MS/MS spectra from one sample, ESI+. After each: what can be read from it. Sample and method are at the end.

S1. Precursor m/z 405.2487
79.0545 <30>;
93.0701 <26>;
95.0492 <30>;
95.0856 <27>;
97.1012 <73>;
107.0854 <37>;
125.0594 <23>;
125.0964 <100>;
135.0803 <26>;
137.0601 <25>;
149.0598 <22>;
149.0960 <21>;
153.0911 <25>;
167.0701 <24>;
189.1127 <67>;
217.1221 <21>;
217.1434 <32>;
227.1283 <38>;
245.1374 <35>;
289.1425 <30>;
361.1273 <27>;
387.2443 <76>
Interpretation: Tentative composition C20H37O8+. Retention 232 s.
Peaks:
m/z 227.1283 C12H19O4+
m/z 217.1434 C11H21O4+
m/z 217.1221 C14H17O2+
m/z 189.1127 C9H17O4+
m/z 167.0701 C9H11O3+
m/z 153.0911 C9H13O2+
m/z 149.0960 C10H13O+
m/z 149.0598 C9H9O2+
m/z 137.0601 C8H9O2+
m/z 135.0803 C9H11O+
m/z 125.0964 C8H13O+
m/z 125.0594 C7H9O2+
m/z 107.0854 C8H11+
m/z 97.1012 C7H13+
m/z 95.0856 C7H11+
m/z 95.0492 C6H7O+
m/z 93.0701 C7H9+
m/z 79.0545 C6H7+

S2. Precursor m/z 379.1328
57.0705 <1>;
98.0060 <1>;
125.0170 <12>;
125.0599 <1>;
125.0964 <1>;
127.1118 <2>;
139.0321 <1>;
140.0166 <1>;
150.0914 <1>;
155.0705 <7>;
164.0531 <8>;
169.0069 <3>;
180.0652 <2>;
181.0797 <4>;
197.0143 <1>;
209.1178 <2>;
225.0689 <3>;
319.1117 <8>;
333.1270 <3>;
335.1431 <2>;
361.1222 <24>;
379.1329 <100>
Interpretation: Likely formula C18H22N2O5S ([M+H]+, ion C18H23N2O5S+). Retention 232 s.
Peaks:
m/z 379.1329 C18H23N2O5S+ precursor
m/z 361.1222 C18H21N2O4S+ loss of H2O
m/z 335.1431 C17H23N2O3S+ loss of CO2
m/z 333.1270 C17H21N2O3S+ loss of CH2O2
m/z 319.1117 C16H19N2O3S+ loss of C2H4O2
m/z 225.0689 C10H13N2O2S+
m/z 209.1178 C12H17O3+
m/z 181.0797 C9H13N2S+
m/z 180.0652 C9H10NO3+
m/z 169.0069 C6H5N2O2S+
m/z 164.0531 C9H10NS+
m/z 155.0705 C8H11O3+
m/z 150.0914 C9H12NO+
m/z 140.0166 C6H6NOS+
m/z 139.0321 C6H7N2S+
m/z 127.1118 C8H15O+
m/z 125.0964 C8H13O+
m/z 125.0599 C7H9O2+
m/z 125.0170 C5H5N2S+
m/z 98.0060 C4H4NS+
m/z 57.0705 C4H9+

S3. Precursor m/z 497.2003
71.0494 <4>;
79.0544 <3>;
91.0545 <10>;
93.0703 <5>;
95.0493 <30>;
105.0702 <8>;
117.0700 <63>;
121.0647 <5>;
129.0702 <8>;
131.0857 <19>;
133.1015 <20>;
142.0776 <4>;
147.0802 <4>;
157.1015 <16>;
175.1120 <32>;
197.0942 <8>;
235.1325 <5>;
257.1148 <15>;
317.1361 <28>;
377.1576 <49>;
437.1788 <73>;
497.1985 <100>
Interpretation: Likely formula C22H34O11 ([M+Na]+, ion C22H34NaO11+). Retention 232 s.
Peaks:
m/z 497.1985 C22H34NaO11+ precursor
m/z 437.1788 C20H30NaO9+ loss of C2H4O2
m/z 377.1576 C18H26NaO7+
m/z 317.1361 C16H22NaO5+
m/z 257.1148 C14H18NaO3+
m/z 235.1325 C14H19O3+
m/z 197.0942 C12H14NaO+
m/z 175.1120 C12H15O+
m/z 157.1015 C12H13+
m/z 147.0802 C10H11O+
m/z 133.1015 C10H13+
m/z 131.0857 C10H11+
m/z 129.0702 C10H9+
m/z 121.0647 C8H9O+
m/z 117.0700 C9H9+
m/z 105.0702 C8H9+
m/z 95.0493 C6H7O+
m/z 93.0703 C7H9+
m/z 91.0545 C7H7+
m/z 79.0544 C6H7+
m/z 71.0494 C4H7O+

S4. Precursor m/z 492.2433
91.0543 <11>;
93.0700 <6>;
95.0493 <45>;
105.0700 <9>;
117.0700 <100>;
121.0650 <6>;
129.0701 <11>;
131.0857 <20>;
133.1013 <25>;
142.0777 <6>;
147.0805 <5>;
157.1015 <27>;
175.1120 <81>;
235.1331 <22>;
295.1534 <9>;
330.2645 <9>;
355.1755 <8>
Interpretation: Likely formula C22H34O11 ([M+NH4]+, ion C22H38NO11+). Retention 233 s.
Peaks:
m/z 355.1755 C18H27O7+
m/z 330.2645 C18H36NO4+
m/z 235.1331 C14H19O3+
m/z 175.1120 C12H15O+
m/z 157.1015 C12H13+
m/z 147.0805 C10H11O+
m/z 133.1013 C10H13+
m/z 131.0857 C10H11+
m/z 129.0701 C10H9+
m/z 121.0650 C8H9O+
m/z 117.0700 C9H9+
m/z 105.0700 C8H9+
m/z 95.0493 C6H7O+
m/z 93.0700 C7H9+
m/z 91.0543 C7H7+

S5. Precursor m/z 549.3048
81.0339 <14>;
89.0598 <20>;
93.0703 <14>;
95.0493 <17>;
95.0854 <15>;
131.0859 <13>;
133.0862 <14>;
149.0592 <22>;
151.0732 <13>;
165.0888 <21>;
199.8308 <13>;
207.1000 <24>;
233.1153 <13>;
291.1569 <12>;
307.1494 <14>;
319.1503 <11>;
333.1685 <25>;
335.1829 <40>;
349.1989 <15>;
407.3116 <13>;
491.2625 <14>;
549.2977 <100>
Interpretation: Small ions: 133.0862 C6H13O3+, 131.0859 C10H11+, 95.0854 C7H11+, 95.0493 C6H7O+, 93.0703 C7H9+, 89.0598 C4H9O2+, 81.0339 C5H5O+. Possible markers: 133.0862 (polyethylene glycol unit), 89.0598 (polyethylene glycol unit). Retention 233 s.

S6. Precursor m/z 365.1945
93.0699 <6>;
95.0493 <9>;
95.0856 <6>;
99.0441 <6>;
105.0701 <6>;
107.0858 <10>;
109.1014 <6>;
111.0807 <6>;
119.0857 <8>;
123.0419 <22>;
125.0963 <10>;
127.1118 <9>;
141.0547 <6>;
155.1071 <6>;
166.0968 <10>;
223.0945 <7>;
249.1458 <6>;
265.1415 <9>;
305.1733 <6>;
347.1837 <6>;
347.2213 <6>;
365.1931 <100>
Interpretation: Tentative composition C18H30NaO6+. A better scan would help confirm this. Retention 233 s.
Peaks:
m/z 365.1931 C18H30NaO6+ precursor
m/z 347.1837 C18H28NaO5+ loss of H2O
m/z 305.1733 C16H26NaO4+ loss of C2H4O2
m/z 265.1415 C13H22NaO4+
m/z 249.1458 C13H22NaO3+
m/z 223.0945 C10H16NaO4+
m/z 155.1071 C9H15O2+
m/z 141.0547 C7H9O3+
m/z 127.1118 C8H15O+
m/z 125.0963 C8H13O+
m/z 123.0419 C5H8NaO2+
m/z 119.0857 C9H11+
m/z 111.0807 C7H11O+
m/z 109.1014 C8H13+
m/z 107.0858 C8H11+
m/z 105.0701 C8H9+
m/z 99.0441 C5H7O2+
m/z 95.0856 C7H11+
m/z 95.0493 C6H7O+
m/z 93.0699 C7H9+

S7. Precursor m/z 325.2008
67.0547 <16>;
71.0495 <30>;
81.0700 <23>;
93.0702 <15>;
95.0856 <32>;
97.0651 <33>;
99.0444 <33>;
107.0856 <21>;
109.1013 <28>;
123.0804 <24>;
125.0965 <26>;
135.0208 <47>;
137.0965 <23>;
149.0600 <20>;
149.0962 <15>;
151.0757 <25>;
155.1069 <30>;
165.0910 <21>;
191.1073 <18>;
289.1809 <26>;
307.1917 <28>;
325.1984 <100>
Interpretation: Precursor loses 2 H2O to 289.1809. Small ions: 155.1069 C9H15O2+, 151.0757 C9H11O2+, 149.0962 C10H13O+, 137.0965 C9H13O+, 125.0965 C8H13O+, 123.0804 C8H11O+, 109.1013 C8H13+, 107.0856 C8H11+, 99.0444 C5H7O2+, 97.0651 C6H9O+, 95.0856 C7H11+, 93.0702 C7H9+, 81.0700 C6H9+, 71.0495 C4H7O+, 67.0547 C5H7+. Retention 234 s.

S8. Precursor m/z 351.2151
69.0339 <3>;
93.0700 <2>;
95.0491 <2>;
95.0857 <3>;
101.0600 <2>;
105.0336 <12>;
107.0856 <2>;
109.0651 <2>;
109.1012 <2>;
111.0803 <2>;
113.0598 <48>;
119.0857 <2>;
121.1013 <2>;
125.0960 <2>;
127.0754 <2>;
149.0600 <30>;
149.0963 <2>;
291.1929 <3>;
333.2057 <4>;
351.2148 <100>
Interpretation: Tentative composition C18H32NaO5+. This ion alone may not settle the call. Retention 234 s.
Peaks:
m/z 351.2148 C18H32NaO5+ precursor
m/z 291.1929 C16H28NaO3+ loss of C2H4O2
m/z 149.0963 C10H13O+
m/z 149.0600 C9H9O2+
m/z 127.0754 C7H11O2+
m/z 125.0960 C8H13O+
m/z 121.1013 C9H13+
m/z 119.0857 C9H11+
m/z 113.0598 C6H9O2+
m/z 111.0803 C7H11O+
m/z 109.1012 C8H13+
m/z 109.0651 C7H9O+
m/z 107.0856 C8H11+
m/z 105.0336 C7H5O+
m/z 101.0600 C5H9O2+
m/z 95.0857 C7H11+
m/z 95.0491 C6H7O+
m/z 93.0700 C7H9+
m/z 69.0339 C4H5O+

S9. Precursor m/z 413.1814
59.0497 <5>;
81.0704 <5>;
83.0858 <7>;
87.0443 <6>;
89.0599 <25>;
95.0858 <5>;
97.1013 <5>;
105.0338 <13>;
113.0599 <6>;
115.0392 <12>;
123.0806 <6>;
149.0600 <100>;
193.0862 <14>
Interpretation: Likely formula C20H28O9 ([M+H]+, ion C20H29O9+). Retention 235 s.
Peaks:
m/z 193.0862 C11H13O3+
m/z 149.0600 C9H9O2+
m/z 123.0806 C8H11O+
m/z 115.0392 C5H7O3+
m/z 113.0599 C6H9O2+
m/z 105.0338 C7H5O+
m/z 97.1013 C7H13+
m/z 95.0858 C7H11+
m/z 89.0599 C4H9O2+
m/z 87.0443 C4H7O2+
m/z 83.0858 C6H11+
m/z 81.0704 C6H9+
m/z 59.0497 C3H7O+

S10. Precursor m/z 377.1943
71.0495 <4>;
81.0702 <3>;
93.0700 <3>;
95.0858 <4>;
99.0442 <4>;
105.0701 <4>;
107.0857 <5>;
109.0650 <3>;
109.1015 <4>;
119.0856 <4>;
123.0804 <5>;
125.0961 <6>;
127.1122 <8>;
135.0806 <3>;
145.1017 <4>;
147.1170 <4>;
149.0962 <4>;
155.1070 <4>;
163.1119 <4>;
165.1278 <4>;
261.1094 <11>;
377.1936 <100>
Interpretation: Tentatively CC(=O)OC1C(O)C(C)(O)C(C=CC(=O)O)C2(C)CCCC(C)(C)C12 (C19H30O6, [M+Na]+). A better scan would help confirm this. Retention 235 s.
Possible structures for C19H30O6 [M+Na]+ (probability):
CC(=O)OC1C(O)C(C)(O)C(C=CC(=O)O)C2(C)CCCC(C)(C)C12 52%
other 48%
Peaks:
m/z 377.1936 C19H30NaO6+ precursor
m/z 261.1094 C13H18NaO4+
m/z 165.1278 C11H17O+
m/z 163.1119 C11H15O+
m/z 155.1070 C9H15O2+
m/z 149.0962 C10H13O+
m/z 147.1170 C11H15+
m/z 145.1017 C11H13+
m/z 135.0806 C9H11O+
m/z 127.1122 C8H15O+
m/z 125.0961 C8H13O+
m/z 123.0804 C8H11O+
m/z 119.0856 C9H11+
m/z 109.1015 C8H13+
m/z 109.0650 C7H9O+
m/z 107.0857 C8H11+
m/z 105.0701 C8H9+
m/z 99.0442 C5H7O2+
m/z 95.0858 C7H11+
m/z 93.0700 C7H9+
m/z 81.0702 C6H9+
m/z 71.0495 C4H7O+

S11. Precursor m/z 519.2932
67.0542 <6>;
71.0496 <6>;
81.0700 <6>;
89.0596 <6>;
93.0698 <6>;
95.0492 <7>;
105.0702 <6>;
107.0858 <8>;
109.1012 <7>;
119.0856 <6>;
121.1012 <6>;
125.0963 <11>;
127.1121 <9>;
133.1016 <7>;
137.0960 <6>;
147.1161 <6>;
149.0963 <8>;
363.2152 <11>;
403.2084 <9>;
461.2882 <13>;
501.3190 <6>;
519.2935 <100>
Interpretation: Tentative composition C27H44NaO8+. Retention 236 s.
Peaks:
m/z 519.2935 C27H44NaO8+ precursor
m/z 461.2882 C25H42NaO6+ loss of C2H2O2
m/z 403.2084 C21H32NaO6+
m/z 363.2152 C19H32NaO5+
m/z 149.0963 C10H13O+
m/z 147.1161 C11H15+
m/z 137.0960 C9H13O+
m/z 133.1016 C10H13+
m/z 127.1121 C8H15O+
m/z 125.0963 C8H13O+
m/z 121.1012 C9H13+
m/z 119.0856 C9H11+
m/z 109.1012 C8H13+
m/z 107.0858 C8H11+
m/z 105.0702 C8H9+
m/z 95.0492 C6H7O+
m/z 93.0698 C7H9+
m/z 81.0700 C6H9+
m/z 71.0496 C4H7O+
m/z 67.0542 C5H7+

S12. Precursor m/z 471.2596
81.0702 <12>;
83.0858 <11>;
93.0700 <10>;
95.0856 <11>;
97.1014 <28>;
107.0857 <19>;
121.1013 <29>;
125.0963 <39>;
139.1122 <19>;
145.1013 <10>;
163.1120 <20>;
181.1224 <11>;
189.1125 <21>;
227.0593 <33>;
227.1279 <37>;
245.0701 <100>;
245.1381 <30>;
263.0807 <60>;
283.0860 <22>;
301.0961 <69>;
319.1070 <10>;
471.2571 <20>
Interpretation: Likely formula C24H38O9 ([M+H]+, ion C24H39O9+). Retention 236 s.
Peaks:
m/z 471.2571 C24H39O9+ precursor
m/z 245.1381 C12H21O5+
m/z 227.1279 C12H19O4+
m/z 189.1125 C9H17O4+
m/z 181.1224 C11H17O2+
m/z 163.1120 C11H15O+
m/z 145.1013 C11H13+
m/z 139.1122 C9H15O+
m/z 125.0963 C8H13O+
m/z 121.1013 C9H13+
m/z 107.0857 C8H11+
m/z 97.1014 C7H13+
m/z 95.0856 C7H11+
m/z 93.0700 C7H9+
m/z 83.0858 C6H11+
m/z 81.0702 C6H9+

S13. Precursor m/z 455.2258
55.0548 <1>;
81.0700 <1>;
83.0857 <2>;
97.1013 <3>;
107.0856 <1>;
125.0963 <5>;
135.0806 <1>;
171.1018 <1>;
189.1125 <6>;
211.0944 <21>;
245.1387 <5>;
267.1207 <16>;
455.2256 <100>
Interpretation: Tentative composition C21H36NaO9+. Retention 237 s.
Peaks:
m/z 455.2256 C21H36NaO9+ precursor
m/z 267.1207 C12H20NaO5+
m/z 245.1387 C12H21O5+
m/z 211.0944 C9H16NaO4+
m/z 189.1125 C9H17O4+
m/z 171.1018 C9H15O3+
m/z 135.0806 C9H11O+
m/z 125.0963 C8H13O+
m/z 107.0856 C8H11+
m/z 97.1013 C7H13+
m/z 83.0857 C6H11+
m/z 81.0700 C6H9+
m/z 55.0548 C4H7+

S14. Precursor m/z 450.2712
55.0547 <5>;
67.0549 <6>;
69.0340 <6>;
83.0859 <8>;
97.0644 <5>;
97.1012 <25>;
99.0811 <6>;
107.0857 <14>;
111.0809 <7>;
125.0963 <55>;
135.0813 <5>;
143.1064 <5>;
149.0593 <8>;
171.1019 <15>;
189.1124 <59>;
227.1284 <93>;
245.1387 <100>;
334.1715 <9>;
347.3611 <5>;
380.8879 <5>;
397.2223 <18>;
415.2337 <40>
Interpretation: Tentative composition C21H40NO9+. Retention 237 s.
Peaks:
m/z 415.2337 C21H35O8+ loss of H2O + NH3
m/z 397.2223 C21H33O7+ loss of 2 H2O + NH3
m/z 245.1387 C12H21O5+
m/z 227.1284 C12H19O4+
m/z 189.1124 C9H17O4+
m/z 171.1019 C9H15O3+
m/z 149.0593 C9H9O2+
m/z 143.1064 C8H15O2+
m/z 135.0813 C9H11O+
m/z 125.0963 C8H13O+
m/z 111.0809 C7H11O+
m/z 107.0857 C8H11+
m/z 99.0811 C6H11O+
m/z 97.1012 C7H13+
m/z 97.0644 C6H9O+
m/z 83.0859 C6H11+
m/z 69.0340 C4H5O+
m/z 67.0549 C5H7+
m/z 55.0547 C4H7+

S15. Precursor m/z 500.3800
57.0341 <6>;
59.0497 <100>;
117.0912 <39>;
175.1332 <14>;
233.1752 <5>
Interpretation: Likely PPG (8), CC(O)COC(C)COC(C)COC(C)COC(C)COC(C)COC(C)COC(C)CO (C24H50O9, [M+NH4]+). Retention 239 s.
Possible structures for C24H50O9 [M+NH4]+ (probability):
PPG (8), CC(O)COC(C)COC(C)COC(C)COC(C)COC(C)COC(C)COC(C)CO 72%
CC(O)COC(C)COC(C)COC(C)COCC(C)OCC(C)OCC(C)OCC(C)O 6%
other 22%
Peaks:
m/z 233.1752 C12H25O4+
m/z 175.1332 C9H19O3+
m/z 117.0912 C6H13O2+
m/z 59.0497 C3H7O+
m/z 57.0341 C3H5O+

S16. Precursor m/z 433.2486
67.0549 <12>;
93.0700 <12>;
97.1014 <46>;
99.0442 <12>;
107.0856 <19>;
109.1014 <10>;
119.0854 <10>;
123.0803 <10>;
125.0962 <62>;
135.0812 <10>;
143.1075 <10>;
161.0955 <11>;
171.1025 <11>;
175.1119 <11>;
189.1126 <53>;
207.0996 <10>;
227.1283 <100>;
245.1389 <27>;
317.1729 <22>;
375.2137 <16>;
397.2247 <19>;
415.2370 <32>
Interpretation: Likely magnesium adduct ion: MgC18H39N3O5S+. Retention 240 s.

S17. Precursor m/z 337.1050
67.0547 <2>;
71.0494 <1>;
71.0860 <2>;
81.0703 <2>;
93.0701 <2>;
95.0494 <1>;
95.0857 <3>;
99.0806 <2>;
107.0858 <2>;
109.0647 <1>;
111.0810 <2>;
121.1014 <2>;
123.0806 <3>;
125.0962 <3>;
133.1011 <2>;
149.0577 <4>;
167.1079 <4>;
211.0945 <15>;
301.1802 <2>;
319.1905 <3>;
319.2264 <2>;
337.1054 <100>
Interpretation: Tentative composition C18H18NaO5+. Retention 241 s.
Peaks:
m/z 337.1054 C18H18NaO5+ precursor
m/z 167.1079 C10H15O2+
m/z 149.0577 C7H10NaO2+
m/z 133.1011 C10H13+
m/z 125.0962 C8H13O+
m/z 123.0806 C8H11O+
m/z 121.1014 C9H13+
m/z 111.0810 C7H11O+
m/z 109.0647 C7H9O+
m/z 107.0858 C8H11+
m/z 99.0806 C6H11O+
m/z 95.0857 C7H11+
m/z 95.0494 C6H7O+
m/z 93.0701 C7H9+
m/z 81.0703 C6H9+
m/z 71.0860 C5H11+
m/z 71.0494 C4H7O+
m/z 67.0547 C5H7+

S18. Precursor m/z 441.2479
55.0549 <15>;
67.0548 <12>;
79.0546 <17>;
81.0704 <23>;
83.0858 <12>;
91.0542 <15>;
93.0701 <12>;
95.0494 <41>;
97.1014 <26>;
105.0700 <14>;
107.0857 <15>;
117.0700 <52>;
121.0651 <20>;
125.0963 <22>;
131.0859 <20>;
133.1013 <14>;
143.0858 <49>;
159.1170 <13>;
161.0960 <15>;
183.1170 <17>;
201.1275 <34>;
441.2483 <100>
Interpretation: Tentative composition C21H38NaO8+. This ion alone may not settle the call. Retention 243 s.
Peaks:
m/z 441.2483 C21H38NaO8+ precursor
m/z 201.1275 C14H17O+
m/z 183.1170 C14H15+
m/z 161.0960 C11H13O+
m/z 159.1170 C12H15+
m/z 143.0858 C11H11+
m/z 133.1013 C10H13+
m/z 131.0859 C10H11+
m/z 125.0963 C8H13O+
m/z 121.0651 C8H9O+
m/z 117.0700 C9H9+
m/z 107.0857 C8H11+
m/z 105.0700 C8H9+
m/z 97.1014 C7H13+
m/z 95.0494 C6H7O+
m/z 93.0701 C7H9+
m/z 91.0542 C7H7+
m/z 83.0858 C6H11+
m/z 81.0704 C6H9+
m/z 79.0546 C6H7+
m/z 67.0548 C5H7+
m/z 55.0549 C4H7+

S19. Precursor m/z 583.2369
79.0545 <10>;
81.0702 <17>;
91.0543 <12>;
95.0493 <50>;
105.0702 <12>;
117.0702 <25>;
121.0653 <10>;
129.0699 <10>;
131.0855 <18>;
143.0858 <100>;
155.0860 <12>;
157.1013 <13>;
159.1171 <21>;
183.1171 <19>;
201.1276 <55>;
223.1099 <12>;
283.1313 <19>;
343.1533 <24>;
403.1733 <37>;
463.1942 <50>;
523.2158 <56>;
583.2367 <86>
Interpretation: Tentative composition C26H40NaO13+. Retention 244 s.
Peaks:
m/z 583.2367 C26H40NaO13+ precursor
m/z 523.2158 C24H36NaO11+ loss of C2H4O2
m/z 463.1942 C22H32NaO9+
m/z 403.1733 C20H28NaO7+
m/z 343.1533 C18H24NaO5+
m/z 283.1313 C16H20NaO3+
m/z 223.1099 C14H16NaO+
m/z 201.1276 C14H17O+
m/z 183.1171 C14H15+
m/z 159.1171 C12H15+
m/z 157.1013 C12H13+
m/z 155.0860 C12H11+
m/z 143.0858 C11H11+
m/z 131.0855 C10H11+
m/z 129.0699 C10H9+
m/z 121.0653 C8H9O+
m/z 117.0702 C9H9+
m/z 105.0702 C8H9+
m/z 95.0493 C6H7O+
m/z 91.0543 C7H7+
m/z 81.0702 C6H9+
m/z 79.0545 C6H7+

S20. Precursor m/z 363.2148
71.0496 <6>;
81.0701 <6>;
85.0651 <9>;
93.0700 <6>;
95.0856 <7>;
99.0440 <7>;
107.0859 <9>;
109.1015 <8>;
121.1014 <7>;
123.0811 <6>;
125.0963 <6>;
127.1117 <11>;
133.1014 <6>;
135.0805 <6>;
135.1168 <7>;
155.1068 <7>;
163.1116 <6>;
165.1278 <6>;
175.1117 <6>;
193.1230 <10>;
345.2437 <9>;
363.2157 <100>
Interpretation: Tentative composition C19H32NaO5+. This ion alone may not settle the call. Retention 245 s.
Peaks:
m/z 363.2157 C19H32NaO5+ precursor
m/z 193.1230 C12H17O2+
m/z 175.1117 C12H15O+
m/z 165.1278 C11H17O+
m/z 163.1116 C11H15O+
m/z 155.1068 C9H15O2+
m/z 135.1168 C10H15+
m/z 135.0805 C9H11O+
m/z 133.1014 C10H13+
m/z 127.1117 C8H15O+
m/z 125.0963 C8H13O+
m/z 123.0811 C8H11O+
m/z 121.1014 C9H13+
m/z 109.1015 C8H13+
m/z 107.0859 C8H11+
m/z 99.0440 C5H7O2+
m/z 95.0856 C7H11+
m/z 93.0700 C7H9+
m/z 85.0651 C5H9O+
m/z 81.0701 C6H9+
m/z 71.0496 C4H7O+

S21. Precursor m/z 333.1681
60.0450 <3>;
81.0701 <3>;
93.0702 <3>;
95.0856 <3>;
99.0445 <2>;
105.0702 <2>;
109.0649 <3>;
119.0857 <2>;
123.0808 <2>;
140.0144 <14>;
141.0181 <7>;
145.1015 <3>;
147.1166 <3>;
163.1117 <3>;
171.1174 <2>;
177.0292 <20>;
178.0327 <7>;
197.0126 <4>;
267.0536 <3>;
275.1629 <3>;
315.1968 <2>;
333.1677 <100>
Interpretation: Tentative composition C17H26NaO5+. A better scan would help confirm this. Retention 245 s.

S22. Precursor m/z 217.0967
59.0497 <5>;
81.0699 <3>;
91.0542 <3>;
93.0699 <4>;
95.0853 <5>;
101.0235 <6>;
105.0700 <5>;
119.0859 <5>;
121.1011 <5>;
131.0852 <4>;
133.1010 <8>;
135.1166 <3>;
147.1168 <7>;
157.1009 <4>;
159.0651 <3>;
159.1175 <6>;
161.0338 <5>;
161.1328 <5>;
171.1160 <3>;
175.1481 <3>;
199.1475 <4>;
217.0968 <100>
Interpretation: Precursor loses C4H8 to 161.0338. Small ions: 135.1166 C10H15+, 133.1010 C10H13+, 131.0852 C10H11+, 121.1011 C9H13+, 119.0859 C9H11+, 105.0700 C8H9+, 95.0853 C7H11+, 93.0699 C7H9+, 91.0542 C7H7+, 81.0699 C6H9+, 59.0497 C3H7O+. Possible markers: 91.0542 (benzyl or tropylium). Retention 246 s.

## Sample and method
Species: Homo sapiens
Mass spectrometer: Q Exactive
Preparation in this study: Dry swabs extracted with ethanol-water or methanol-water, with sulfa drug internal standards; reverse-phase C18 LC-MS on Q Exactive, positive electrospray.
Clinical group: Staphylococcus aureus device infection
Extract: methanol-water (4:1)
Treatment: bacteriophage therapy with antibiotics
Method: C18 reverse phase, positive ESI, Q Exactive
Material: saliva swab
Time: day 14
Dataset: Bacteriophage
Accession: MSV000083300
